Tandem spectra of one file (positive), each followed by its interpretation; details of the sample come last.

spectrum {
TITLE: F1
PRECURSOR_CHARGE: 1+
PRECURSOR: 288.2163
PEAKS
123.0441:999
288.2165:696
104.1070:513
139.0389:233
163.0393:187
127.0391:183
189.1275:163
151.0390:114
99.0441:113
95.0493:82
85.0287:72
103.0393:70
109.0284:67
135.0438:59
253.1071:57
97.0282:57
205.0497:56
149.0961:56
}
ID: Ion formula probably C15H30NO4+. A better scan would help confirm this. (p = 0.73). Eluted at 1.2 min.

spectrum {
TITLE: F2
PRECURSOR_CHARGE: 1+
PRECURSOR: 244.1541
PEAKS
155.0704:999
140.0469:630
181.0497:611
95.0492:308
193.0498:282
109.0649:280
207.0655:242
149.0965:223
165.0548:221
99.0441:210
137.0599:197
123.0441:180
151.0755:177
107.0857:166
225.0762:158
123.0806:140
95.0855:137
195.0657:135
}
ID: Fragment formulas: 155.0704 C8H11O3+, 95.0492 C6H7O+. Ion C12H22NO4+, likely [M+NH4]+ of C12H18O4; structure open. (p = 0.80). Eluted at 1.2 min.

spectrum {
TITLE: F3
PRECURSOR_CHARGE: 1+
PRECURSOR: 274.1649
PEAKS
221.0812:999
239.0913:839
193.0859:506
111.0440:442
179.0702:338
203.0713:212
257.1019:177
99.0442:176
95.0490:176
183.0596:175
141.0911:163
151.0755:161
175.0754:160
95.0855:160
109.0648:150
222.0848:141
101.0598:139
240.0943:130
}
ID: Ion formula probably C13H24NO5+. A better scan would help confirm this. (p = 0.69). Eluted at 1.1 min.

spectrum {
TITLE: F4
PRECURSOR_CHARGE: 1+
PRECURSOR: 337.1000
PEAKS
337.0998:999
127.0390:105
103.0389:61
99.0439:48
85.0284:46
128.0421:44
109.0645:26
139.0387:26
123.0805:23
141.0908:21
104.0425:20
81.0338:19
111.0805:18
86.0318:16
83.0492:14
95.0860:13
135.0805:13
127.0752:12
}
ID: Fragments with one fitting formula: 103.0389 C4H7O3+, 85.0284 C4H5O2+, 81.0338 C5H5O+. No formula scored well. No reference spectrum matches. Eluted at 1.1 min.

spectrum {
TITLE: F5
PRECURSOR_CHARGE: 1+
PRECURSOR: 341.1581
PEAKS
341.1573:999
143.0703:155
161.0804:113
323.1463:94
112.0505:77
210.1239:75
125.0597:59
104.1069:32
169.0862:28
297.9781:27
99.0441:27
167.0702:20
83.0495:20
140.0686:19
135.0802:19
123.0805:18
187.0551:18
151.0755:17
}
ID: Precursor loses H2O to 323.1463. Fragments with one fitting formula: 104.1069 C5H14NO+, 83.0495 C5H7O+. No formula scored well. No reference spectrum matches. Eluted at 1.2 min.

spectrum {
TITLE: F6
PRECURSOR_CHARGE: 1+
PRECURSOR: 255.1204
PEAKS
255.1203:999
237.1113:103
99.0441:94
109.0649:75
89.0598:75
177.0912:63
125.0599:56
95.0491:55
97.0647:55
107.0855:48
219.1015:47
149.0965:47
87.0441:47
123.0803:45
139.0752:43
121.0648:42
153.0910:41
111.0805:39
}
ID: Ion C11H20NaO5+, likely [M+Na]+ of C11H20O5; structure open. A better scan would help confirm this. (p = 0.75). Eluted at 1.1 min.

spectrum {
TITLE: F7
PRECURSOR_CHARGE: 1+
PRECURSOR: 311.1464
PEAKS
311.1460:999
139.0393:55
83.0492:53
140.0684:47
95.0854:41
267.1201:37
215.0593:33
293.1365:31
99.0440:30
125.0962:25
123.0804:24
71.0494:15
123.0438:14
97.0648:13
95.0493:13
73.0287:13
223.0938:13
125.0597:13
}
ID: Precursor loses H2O to 293.1365. Fragments with one fitting formula: 95.0854 C7H11+, 73.0287 C3H5O2+. No formula scored well. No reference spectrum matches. Eluted at 1.2 min.

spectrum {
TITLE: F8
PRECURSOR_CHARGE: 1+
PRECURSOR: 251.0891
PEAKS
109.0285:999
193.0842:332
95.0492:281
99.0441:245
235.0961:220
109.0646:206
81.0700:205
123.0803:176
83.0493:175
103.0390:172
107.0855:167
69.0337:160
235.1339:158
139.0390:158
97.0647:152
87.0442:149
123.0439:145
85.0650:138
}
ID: Ion C11H16NaO5+, likely [M+Na]+ of C11H16O5; structure open. Another ion of the same compound would help confirm this. (p = 0.78). Eluted at 1.1 min.

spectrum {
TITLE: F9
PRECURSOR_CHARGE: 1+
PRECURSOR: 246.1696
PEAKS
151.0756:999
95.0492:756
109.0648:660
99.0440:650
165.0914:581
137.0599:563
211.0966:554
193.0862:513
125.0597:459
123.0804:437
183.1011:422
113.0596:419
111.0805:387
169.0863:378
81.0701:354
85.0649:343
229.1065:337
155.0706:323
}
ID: Ion C12H24NO4+, likely [M+NH4]+ of C12H20O4; structure open. (p = 0.78). Eluted at 1.2 min.

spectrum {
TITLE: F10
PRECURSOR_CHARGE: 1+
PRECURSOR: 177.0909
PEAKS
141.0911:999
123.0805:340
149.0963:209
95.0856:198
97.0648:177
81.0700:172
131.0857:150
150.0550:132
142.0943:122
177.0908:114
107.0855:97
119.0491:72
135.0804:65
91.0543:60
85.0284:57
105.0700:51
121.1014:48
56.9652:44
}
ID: Precursor loses CO to 149.0963, CH2O2 to 131.0857. Main product ions: 149.0963 C10H13O+, 97.0648 C6H9O+, 95.0856 C7H11+. Ion formula C11H13O2+; adduct and structure open. Eluted at 1.2 min.

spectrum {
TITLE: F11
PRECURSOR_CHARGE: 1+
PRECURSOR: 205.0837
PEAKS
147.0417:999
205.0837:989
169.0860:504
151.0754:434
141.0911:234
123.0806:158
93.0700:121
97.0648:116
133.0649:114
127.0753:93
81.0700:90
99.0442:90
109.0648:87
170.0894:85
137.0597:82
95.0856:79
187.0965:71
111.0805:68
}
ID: Ion formula probably C10H14NaO3+. A better scan would help confirm this. (p = 0.79). Eluted at 1.2 min.

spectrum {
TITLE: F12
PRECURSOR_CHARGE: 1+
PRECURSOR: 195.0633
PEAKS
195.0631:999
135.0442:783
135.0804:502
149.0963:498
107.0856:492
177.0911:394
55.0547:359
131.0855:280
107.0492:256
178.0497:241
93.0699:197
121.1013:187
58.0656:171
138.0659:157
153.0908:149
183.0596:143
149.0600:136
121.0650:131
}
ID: Ion formula probably C8H12NaO4+. A better scan would help confirm this. (p = 0.77). Eluted at 1.1 min.

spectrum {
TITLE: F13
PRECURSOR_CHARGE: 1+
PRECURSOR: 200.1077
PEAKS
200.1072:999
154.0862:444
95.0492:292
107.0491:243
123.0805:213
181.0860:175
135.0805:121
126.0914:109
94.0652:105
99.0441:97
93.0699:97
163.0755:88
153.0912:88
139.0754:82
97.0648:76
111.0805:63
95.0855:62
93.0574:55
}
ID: Ion C13H14NO+, likely [M+H]+ of C13H13NO; structure open. (p = 0.93). Eluted at 1.1 min.

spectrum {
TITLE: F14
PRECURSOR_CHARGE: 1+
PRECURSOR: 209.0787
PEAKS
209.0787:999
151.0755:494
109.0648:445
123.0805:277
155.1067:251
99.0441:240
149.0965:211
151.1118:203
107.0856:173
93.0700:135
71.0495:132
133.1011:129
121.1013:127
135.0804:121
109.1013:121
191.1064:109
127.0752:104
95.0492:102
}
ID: Ion formula probably C9H14NaO4+. Another ion of the same compound would help confirm this. (p = 0.64). Eluted at 1.2 min.

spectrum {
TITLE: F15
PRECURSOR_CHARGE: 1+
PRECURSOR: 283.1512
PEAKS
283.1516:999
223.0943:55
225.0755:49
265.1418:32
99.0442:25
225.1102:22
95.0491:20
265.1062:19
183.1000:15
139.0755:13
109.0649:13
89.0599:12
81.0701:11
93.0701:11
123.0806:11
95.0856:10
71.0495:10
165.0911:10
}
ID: Precursor loses H2O to 265.1418. Ion C13H24NaO5+, likely [M+Na]+ of C13H24O5; structure open. (p = 0.77). Eluted at 1.2 min.

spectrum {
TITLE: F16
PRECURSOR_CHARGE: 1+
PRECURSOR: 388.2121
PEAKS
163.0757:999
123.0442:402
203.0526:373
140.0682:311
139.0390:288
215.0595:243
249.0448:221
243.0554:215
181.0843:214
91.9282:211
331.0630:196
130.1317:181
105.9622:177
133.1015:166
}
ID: Peaks explained: 163.0757 C10H11O2+, 139.0390 C7H7O3+, 123.0442 C7H7O2+. Ion formula probably C22H30NO5+. Eluted at 1.1 min.

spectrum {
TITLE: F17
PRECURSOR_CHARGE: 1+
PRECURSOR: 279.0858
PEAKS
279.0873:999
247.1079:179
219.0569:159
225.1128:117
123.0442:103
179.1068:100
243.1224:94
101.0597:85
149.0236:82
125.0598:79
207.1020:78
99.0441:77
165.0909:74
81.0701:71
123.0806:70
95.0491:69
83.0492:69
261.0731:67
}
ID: Ion formula probably C14H15O6+. (p = 0.58). Eluted at 1.2 min.

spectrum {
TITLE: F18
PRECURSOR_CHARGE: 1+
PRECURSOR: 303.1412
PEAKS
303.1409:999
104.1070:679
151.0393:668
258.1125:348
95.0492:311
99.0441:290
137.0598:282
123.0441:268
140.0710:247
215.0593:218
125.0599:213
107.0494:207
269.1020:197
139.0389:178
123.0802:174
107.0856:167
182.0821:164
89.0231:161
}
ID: Fragments with one fitting formula: 140.0710 C7H10NO2+, 107.0856 C8H11+, 104.1070 C5H14NO+. No formula scored well. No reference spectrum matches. Eluted at 1.1 min.

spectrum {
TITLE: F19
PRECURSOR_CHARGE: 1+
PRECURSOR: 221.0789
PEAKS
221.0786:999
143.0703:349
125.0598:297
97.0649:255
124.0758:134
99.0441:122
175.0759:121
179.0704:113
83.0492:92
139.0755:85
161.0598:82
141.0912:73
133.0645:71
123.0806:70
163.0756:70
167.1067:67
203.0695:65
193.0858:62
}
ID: Precursor loses H2O to 203.0695. Ion formula probably C10H14NaO4+. (p = 0.61). Eluted at 1.2 min.
Possible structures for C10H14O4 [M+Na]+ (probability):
  3,4-diacetylhexane-2,5-dione, CC(=O)C(C(C)=O)C(C(C)=O)C(C)=O 0.10
  other 0.90

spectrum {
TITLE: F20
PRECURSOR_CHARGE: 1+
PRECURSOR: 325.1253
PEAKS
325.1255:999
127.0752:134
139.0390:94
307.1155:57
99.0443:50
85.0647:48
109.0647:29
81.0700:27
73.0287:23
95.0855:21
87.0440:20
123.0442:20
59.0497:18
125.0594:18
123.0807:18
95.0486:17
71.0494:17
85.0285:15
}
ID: Precursor loses H2O to 307.1155. Ion formula probably C14H22NaO7+. A better scan would help confirm this. (p = 0.70). Eluted at 1.2 min.
Possible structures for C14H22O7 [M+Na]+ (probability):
  CCC(CC(O)C(O)C(O)C1CC=CC(=O)O1)OC(C)=O 0.10
  other 0.90

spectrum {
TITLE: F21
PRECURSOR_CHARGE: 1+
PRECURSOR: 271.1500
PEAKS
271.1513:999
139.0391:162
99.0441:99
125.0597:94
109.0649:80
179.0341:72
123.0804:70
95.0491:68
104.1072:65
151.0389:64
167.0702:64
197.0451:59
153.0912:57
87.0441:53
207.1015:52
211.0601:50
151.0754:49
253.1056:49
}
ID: Ion formula probably C12H24NaO5+. (p = 0.65). Eluted at 1.2 min.

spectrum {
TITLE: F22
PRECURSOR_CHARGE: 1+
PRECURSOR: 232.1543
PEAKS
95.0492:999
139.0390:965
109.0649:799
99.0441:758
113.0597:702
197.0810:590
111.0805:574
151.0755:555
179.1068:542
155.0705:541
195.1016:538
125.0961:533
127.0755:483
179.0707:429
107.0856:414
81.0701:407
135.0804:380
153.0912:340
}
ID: Assigned ions: 109.0649 C7H9O+, 99.0441 C5H7O2+, 95.0492 C6H7O+. Ion formula probably C11H22NO4+. (p = 0.83). Eluted at 1.2 min.

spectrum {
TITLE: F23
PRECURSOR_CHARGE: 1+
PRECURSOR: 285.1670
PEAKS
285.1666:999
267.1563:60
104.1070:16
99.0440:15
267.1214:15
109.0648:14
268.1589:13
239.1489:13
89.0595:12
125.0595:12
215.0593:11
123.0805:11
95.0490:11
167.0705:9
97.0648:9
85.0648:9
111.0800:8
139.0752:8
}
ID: Precursor loses H2O to 267.1563. Fragments with one fitting formula: 104.1070 C5H14NO+, 89.0595 C4H9O2+. Tentative formulas, best first: C10H25N2O7+ (80% of fragment height). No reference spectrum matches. Eluted at 1.1 min.

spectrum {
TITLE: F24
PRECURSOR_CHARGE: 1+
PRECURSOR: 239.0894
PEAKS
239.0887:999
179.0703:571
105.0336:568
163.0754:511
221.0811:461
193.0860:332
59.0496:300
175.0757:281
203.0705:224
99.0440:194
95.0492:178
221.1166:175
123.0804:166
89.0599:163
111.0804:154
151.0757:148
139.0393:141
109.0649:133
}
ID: Fragments with one fitting formula: 89.0599 C4H9O2+, 59.0496 C3H7O+. Tentative formulas, best first: C6H16N4O4P+ (87% of fragment height). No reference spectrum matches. Eluted at 1.1 min.

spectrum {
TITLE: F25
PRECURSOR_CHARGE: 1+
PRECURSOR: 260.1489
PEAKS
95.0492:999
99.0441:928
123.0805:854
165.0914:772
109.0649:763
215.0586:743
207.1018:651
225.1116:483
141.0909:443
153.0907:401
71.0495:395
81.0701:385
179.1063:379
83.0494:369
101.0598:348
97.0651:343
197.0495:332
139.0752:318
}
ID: Precursor loses H2O + NH3 to 225.1116. Ion C12H22NO5+, likely [M+NH4]+ of C12H18O5; structure open. (p = 0.88). Eluted at 1.1 min.

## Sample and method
Organism: Homo sapiens
MS platform: Q Exactive
Method: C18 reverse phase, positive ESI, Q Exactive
Extract: ethanol-water (9:1)
Time: day 7
Material: oral cavity swab
